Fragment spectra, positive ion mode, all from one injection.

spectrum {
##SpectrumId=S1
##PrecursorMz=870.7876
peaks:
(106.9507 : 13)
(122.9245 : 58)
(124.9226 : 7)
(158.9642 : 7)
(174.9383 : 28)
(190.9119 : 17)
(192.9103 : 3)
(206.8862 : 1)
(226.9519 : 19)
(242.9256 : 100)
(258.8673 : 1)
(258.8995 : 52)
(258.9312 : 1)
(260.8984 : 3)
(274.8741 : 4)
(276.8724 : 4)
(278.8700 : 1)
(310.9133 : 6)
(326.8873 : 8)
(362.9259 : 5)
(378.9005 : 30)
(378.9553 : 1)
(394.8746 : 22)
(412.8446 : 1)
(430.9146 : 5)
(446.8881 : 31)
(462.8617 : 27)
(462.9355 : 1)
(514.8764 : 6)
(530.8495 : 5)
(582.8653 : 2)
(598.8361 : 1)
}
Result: Likely salt cluster ion: C12O12F18Na5K2+. Eluted at 0.8 min.

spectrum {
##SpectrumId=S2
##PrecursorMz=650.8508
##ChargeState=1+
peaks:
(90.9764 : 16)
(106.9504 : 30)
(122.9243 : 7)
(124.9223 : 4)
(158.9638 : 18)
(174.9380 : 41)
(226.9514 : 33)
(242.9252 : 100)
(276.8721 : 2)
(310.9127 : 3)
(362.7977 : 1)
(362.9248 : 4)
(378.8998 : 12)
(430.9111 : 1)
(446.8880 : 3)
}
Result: Reads as inorganic or metal-containing ion. Eluted at 0.8 min.

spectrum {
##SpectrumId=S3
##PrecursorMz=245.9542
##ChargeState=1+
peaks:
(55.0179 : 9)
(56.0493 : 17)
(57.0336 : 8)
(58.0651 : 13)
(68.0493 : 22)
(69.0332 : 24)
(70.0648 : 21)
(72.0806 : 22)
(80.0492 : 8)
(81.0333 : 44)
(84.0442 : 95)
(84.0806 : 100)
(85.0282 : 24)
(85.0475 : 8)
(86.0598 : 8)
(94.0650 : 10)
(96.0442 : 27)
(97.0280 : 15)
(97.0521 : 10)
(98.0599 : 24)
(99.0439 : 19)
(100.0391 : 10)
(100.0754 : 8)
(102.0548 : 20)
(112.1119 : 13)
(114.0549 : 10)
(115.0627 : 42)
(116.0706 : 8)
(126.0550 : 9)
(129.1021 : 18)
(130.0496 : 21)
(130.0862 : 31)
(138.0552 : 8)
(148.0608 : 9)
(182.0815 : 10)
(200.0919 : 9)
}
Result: No formula scored well. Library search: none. Eluted at 0.8 min.

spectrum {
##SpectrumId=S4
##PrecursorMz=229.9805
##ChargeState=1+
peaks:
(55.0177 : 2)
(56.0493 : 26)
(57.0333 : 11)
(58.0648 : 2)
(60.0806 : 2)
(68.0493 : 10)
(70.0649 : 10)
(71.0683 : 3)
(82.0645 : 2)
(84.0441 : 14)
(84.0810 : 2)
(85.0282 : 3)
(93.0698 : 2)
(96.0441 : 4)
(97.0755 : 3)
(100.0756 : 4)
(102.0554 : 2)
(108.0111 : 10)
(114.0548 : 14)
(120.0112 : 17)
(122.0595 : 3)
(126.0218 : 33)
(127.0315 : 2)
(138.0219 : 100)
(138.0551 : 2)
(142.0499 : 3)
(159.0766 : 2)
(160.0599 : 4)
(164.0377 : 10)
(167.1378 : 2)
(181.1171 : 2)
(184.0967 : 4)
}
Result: No formula scored well. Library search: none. Eluted at 0.8 min.

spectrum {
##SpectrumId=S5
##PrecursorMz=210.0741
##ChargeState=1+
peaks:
(55.9343 : 12)
(56.0496 : 7) (C3H6N+)
(57.0333 : 19) (C3H5O+)
(70.0649 : 13) (C4H8N+)
(71.0686 : 6)
(80.0493 : 100) (C5H6N+)
(83.0603 : 12)
(84.0443 : 9) (C4H6NO+)
(85.0282 : 55) (C4H5O2+)
(91.0542 : 18) (C7H7+)
(95.0603 : 29)
(124.0870 : 14)
(135.0675 : 7)
(136.0757 : 14) (C8H10NO+ (loss of H3NaO3))
(136.0870 : 10)
(150.0526 : 63) (C6H9NNaO2+ (loss of C2H4O2))
(150.0916 : 29)
(164.0703 : 7)
(210.0755 : 14) (C8H13NNaO4+ (precursor))
}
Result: Best ion formula, uncertain: C8H13NNaO4+. Another ion of the same compound would help confirm this. Eluted at 1.0 min.

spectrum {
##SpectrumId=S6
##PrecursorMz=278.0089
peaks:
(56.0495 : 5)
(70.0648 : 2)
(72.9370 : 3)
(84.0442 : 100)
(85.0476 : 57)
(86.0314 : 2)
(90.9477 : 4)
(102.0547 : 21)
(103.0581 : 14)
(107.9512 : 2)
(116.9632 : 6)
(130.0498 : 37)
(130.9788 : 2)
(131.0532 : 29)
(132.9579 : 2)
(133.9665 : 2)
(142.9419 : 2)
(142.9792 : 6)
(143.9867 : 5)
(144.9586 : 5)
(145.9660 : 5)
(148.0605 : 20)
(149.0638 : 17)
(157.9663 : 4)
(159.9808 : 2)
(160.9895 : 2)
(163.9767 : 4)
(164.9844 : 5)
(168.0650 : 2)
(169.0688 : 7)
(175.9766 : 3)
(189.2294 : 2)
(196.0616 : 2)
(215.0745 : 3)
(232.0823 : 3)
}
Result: Small ions: 130.0498 C5H8NO3+, 84.0442 C4H6NO+. Often a marker: 84.0442 (glutamate or glutamine fragment); isomers are possible. No formula scored well. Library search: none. Eluted at 1.0 min.

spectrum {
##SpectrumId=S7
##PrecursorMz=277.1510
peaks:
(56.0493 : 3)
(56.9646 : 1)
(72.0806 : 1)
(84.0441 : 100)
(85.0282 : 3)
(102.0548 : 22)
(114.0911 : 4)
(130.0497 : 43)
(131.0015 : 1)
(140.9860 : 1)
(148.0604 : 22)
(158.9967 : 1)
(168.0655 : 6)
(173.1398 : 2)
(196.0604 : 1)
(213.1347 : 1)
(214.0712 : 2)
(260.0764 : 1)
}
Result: Small ions: 168.0655 C8H10NO3+, 148.0604 C5H10NO4+, 130.0497 C5H8NO3+, 102.0548 C4H8NO2+, 84.0441 C4H6NO+. Often a marker: 84.0441 (glutamate or glutamine fragment); isomers are possible. No formula scored well. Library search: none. Eluted at 1.1 min.

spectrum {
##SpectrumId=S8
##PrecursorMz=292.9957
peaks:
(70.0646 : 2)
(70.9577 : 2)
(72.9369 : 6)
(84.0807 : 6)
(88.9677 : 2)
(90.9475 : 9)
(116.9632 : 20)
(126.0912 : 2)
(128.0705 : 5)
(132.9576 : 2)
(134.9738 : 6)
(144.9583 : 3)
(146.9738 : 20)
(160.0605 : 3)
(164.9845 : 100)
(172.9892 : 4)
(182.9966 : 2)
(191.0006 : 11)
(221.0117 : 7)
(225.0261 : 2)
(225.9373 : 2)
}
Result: Reads as inorganic or metal-containing ion. Eluted at 1.1 min.

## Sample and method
Species: Amycolatopsis japonicum
Acquired on: Orbitrap ID-X
Preparation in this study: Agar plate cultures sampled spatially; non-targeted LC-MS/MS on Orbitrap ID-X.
Setting: agar plate
Genotype: EDDS gene deletion mutant
Dataset: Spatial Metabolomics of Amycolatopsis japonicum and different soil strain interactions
